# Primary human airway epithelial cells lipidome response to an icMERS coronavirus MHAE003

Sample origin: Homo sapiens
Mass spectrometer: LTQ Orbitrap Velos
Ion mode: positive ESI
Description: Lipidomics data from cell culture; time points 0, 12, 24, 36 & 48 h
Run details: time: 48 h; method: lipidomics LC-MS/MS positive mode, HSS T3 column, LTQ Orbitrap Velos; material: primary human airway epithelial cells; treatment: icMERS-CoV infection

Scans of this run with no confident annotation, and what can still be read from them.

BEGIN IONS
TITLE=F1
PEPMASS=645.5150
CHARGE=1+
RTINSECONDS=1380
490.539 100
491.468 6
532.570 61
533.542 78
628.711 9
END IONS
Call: Reads as inorganic or metal-containing ion. Estimated probability 0.80.

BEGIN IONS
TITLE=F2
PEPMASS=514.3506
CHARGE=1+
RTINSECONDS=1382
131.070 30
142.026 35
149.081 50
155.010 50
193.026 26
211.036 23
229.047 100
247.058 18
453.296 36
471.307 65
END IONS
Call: Ion formula probably C24H53NO8P+. Estimated probability 0.77.
Peaks: 131.070: C6H11O3+; 149.081: C6H13O4+; 155.010: C3H8O5P+; 193.026: C6H10O5P+; 211.036: C6H12O6P+; 229.047: C6H14O7P+; 247.058: C6H16O8P+; 453.296: C22H46O7P+ (loss of C2H7NO); 471.307: C22H48O8P+ (loss of C2H5N)

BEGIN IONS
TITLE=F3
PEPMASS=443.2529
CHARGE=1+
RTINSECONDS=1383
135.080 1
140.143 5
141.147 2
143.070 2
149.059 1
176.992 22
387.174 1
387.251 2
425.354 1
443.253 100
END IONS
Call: Ion formula probably C21H41NaO6P+. Likely class: Glycerophospholipids. Estimated probability 0.61.
Peaks: 135.080: C9H11O+; 143.070: C7H11O3+; 149.059: C9H9O2+; 176.992: C3H7NaO5P+; 443.253: C21H41NaO6P+ precursor
